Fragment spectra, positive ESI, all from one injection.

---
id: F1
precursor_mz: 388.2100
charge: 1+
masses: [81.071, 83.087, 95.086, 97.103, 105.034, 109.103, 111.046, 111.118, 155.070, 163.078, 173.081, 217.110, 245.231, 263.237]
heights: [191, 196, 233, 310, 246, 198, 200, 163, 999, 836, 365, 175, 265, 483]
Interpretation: Low-mass fragments fit 173.081 C8H13O4+, 155.070 C8H11O3+, 95.086 C7H11+. Elutes at 5.3 min.

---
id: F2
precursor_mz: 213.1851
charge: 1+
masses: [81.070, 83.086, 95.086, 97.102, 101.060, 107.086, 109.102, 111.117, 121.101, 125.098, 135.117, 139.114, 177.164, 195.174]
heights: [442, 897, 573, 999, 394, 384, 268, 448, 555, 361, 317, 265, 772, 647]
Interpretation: Tentatively delta-Tridecalactone, CCCCCCCCC1CCCC(=O)O1 or a related isomer (C13H24O2, [M+H]+). Elutes at 5.3 min.
Fragment ions: 81.070 C6H9+ (C7H16O2 lost); 83.086 C6H11+ (C7H14O2 lost); 95.086 C7H11+ (C6H14O2 lost); 97.102 C7H13+ (C6H12O2 lost); 101.060 C5H9O2+ (C8H16 lost); 107.086 C8H11+ (C5H14O2 lost); 109.102 C8H13+ (C5H12O2 lost); 111.117 C8H15+ (C5H10O2 lost); 135.117 C10H15+ (C3H10O2 lost); 177.164 C13H21+ (2 H2O lost); 195.174 C13H23O+ (H2O lost)

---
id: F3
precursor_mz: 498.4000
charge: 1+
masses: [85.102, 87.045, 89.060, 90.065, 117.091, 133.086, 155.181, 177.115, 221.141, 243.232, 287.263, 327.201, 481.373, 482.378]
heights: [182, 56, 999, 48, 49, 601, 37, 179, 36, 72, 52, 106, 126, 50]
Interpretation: Tentatively CCCCCCCCCCCOCCOCCOCCOCCOCCOCCOCCO or a related isomer (C25H52O8, [M+NH4]+). Elutes at 5.4 min.
Fragment ions: 85.102 C6H13+; 89.060 C4H9O2+; 117.091 C6H13O2+; 133.086 C6H13O3+; 177.115 C11H15NO+•; 243.232 C15H31O2+
Chance of each structure for C25H52O8 [M+NH4]+: 56% CCCCCCCCCCCOCCOCCOCCOCCOCCOCCOCCO; 44% something else

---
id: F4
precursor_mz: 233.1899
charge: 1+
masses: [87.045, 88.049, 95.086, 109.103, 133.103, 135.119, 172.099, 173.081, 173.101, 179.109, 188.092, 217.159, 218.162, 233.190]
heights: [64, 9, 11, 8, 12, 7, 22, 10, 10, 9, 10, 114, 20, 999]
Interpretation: Likely formula C16H24O ([M+H]+, ion C16H25O+). Elutes at 5.4 min.

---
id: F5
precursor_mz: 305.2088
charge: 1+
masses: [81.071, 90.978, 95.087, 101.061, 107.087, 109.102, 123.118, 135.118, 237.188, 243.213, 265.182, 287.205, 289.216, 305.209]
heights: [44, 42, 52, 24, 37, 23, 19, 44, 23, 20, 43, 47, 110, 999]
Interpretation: Tentative composition C17H30NaO3+. This ion alone may not settle the call. Elutes at 5.3 min.

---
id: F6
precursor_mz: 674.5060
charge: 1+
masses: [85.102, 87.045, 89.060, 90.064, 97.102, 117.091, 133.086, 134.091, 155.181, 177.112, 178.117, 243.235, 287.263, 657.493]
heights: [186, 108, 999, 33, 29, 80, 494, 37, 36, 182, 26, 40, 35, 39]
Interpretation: Tentatively CCCCCCCCCCCOCCOCCOCCOCCOCCOCCOCCOCCOCCOCCOCCO or a related isomer (C33H68O12, [M+NH4]+). Elutes at 5.4 min.
Fragment ions: 85.102 C6H13+; 87.045 C4H7O2+; 89.060 C4H9O2+; 117.091 C6H13O2+; 133.086 C6H13O3+; 177.112 C8H17O4+
Chance of each structure for C33H68O12 [M+NH4]+: 62% CCCCCCCCCCCOCCOCCOCCOCCOCCOCCOCCOCCOCCOCCOCCO; 38% something else

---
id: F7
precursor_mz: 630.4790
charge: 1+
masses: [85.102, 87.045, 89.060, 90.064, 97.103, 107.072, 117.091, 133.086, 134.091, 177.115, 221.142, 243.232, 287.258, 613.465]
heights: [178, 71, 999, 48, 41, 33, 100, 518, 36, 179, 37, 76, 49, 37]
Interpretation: Tentatively CCCCCCCCCCCOCCOCCOCCOCCOCCOCCOCCOCCOCCOCCO or a related isomer (C31H64O11, [M+NH4]+). Elutes at 5.4 min.
Fragment ions: 85.102 C6H13+; 89.060 C4H9O2+; 117.091 C6H13O2+; 133.086 C6H13O3+; 177.115 C11H15NO+•; 243.232 C15H31O2+; 287.258 C17H35O3+
Chance of each structure for C31H64O11 [M+NH4]+: 58% CCCCCCCCCCCOCCOCCOCCOCCOCCOCCOCCOCCOCCOCCO; 42% something else

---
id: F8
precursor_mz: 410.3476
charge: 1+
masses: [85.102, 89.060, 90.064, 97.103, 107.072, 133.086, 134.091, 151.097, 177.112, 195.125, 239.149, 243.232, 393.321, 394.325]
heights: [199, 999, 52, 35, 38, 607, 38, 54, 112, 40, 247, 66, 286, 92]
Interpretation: Tentatively 2-[2-[2-[2-(2-undecoxyethoxy)ethoxy]ethoxy]ethoxy]ethanol, CCCCCCCCCCCOCCOCCOCCOCCOCCO or a related isomer (C21H44O6, [M+NH4]+). Elutes at 5.4 min.
Fragment ions: 85.102 C6H13+; 151.097 C6H15O4+; 239.149 C10H23O6+ (C11H25N lost); 393.321 C21H45O6+ (NH3 lost)
Chance of each structure for C21H44O6 [M+NH4]+: 66% 2-[2-[2-[2-(2-undecoxyethoxy)ethoxy]ethoxy]ethoxy]ethanol, CCCCCCCCCCCOCCOCCOCCOCCOCCO; 5% CC(C)CCCCCCCCOCCOCCOCCOCCOCCO; 29% something else

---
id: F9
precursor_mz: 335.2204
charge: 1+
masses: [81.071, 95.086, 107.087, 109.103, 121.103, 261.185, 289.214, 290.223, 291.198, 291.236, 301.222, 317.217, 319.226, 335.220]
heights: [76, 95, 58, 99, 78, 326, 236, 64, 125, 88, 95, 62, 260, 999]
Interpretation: Tentative composition C18H32NaO4+. Elutes at 5.3 min.

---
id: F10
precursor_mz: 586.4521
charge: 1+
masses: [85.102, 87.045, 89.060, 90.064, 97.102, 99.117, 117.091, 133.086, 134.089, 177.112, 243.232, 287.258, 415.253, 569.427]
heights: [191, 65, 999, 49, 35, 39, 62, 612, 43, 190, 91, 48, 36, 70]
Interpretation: [M+NH4]+ of C29H60O10; probably CCCCCCCCCCCOCCOCCOCCOCCOCCOCCOCCOCCOCCO or a near isomer. Class: Organooxygen compounds. Elutes at 5.4 min.
Fragment ions: 85.102 C6H13+; 87.045 C4H7O2+; 89.060 C4H9O2+; 117.091 C6H13O2+; 133.086 C6H13O3+; 177.112 C8H17O4+; 243.232 C15H31O2+; 569.427 C29H61O10+ (NH3 lost)
Chance of each structure for C29H60O10 [M+NH4]+: 70% CCCCCCCCCCCOCCOCCOCCOCCOCCOCCOCCOCCOCCO; 30% something else

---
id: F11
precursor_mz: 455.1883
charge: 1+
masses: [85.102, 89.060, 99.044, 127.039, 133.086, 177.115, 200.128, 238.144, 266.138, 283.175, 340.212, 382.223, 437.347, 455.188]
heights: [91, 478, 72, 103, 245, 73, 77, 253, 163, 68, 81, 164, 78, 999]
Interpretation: Tentatively 1,4,7,14,17,20-hexaoxacyclohexacosane-8,13,21,26-tetrone, O=C1CCCCC(=O)OCCOCCOC(=O)CCCCC(=O)OCCOCCO1 (C20H32O10, [M+Na]+). This ion alone may not settle the call. Elutes at 5.4 min.
Fragment ions: 85.102 C6H13+; 89.060 C4H9O2+; 99.044 C5H7O2+; 127.039 C6H7O3+; 133.086 C6H13O3+; 283.175 C12H27O7+ (C8H5NaO3 lost); 455.188 precursor

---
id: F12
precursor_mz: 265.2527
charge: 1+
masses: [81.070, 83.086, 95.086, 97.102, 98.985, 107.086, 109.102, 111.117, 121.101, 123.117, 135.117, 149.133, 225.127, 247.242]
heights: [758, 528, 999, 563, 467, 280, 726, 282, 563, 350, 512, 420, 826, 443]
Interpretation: Precursor loses H2O to 247.242. Low-mass fragments fit 149.133 C11H17+, 135.117 C10H15+, 123.117 C9H15+, 121.101 C9H13+, 111.117 C8H15+, 109.102 C8H13+, 107.086 C8H11+, 97.102 C7H13+, 95.086 C7H11+, 83.086 C6H11+, 81.070 C6H9+. Elutes at 5.5 min.

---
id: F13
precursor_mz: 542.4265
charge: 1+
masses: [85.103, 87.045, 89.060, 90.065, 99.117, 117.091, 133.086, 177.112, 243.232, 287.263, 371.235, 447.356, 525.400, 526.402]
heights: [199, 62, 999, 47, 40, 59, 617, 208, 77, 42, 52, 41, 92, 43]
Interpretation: Tentatively CCCCCCCCCCCOCCOCCOCCOCCOCCOCCOCCOCCO or a related isomer (C27H56O9, [M+NH4]+). Elutes at 5.4 min.
Fragment ions: 87.045 C4H7O2+; 89.060 C4H9O2+; 117.091 C6H13O2+; 133.086 C6H13O3+; 177.112 C8H17O4+; 243.232 C15H31O2+; 525.400 C27H57O9+ (NH3 lost)
Chance of each structure for C27H56O9 [M+NH4]+: 51% CCCCCCCCCCCOCCOCCOCCOCCOCCOCCOCCOCCO; 49% something else

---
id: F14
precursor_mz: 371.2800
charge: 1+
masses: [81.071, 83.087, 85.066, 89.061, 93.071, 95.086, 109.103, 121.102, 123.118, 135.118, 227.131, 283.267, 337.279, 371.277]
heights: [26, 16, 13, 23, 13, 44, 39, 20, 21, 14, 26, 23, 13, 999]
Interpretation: Low-mass fragments fit 95.086 C7H11+. Elutes at 5.4 min.

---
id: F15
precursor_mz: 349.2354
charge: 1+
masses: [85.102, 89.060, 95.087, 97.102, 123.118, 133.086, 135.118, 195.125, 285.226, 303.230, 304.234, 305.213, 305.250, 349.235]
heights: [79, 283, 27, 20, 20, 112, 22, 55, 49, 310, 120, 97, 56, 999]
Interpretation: Likely formula C19H34O4 ([M+Na]+, ion C19H34NaO4+). This scan alone may not settle the call. Elutes at 5.4 min.
Fragment ions: 85.102 C6H13+; 95.087 C7H11+; 97.102 C7H13+; 123.118 C9H15+; 135.118 C10H15+; 303.230 C18H32NaO2+ (CH2O2 lost); 349.235 precursor

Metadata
Species: Zea mays
MS platform: Q-Exactive
Run details: method: Q-Exactive LC-MS/MS
Project: 3D-Maize I
Accession: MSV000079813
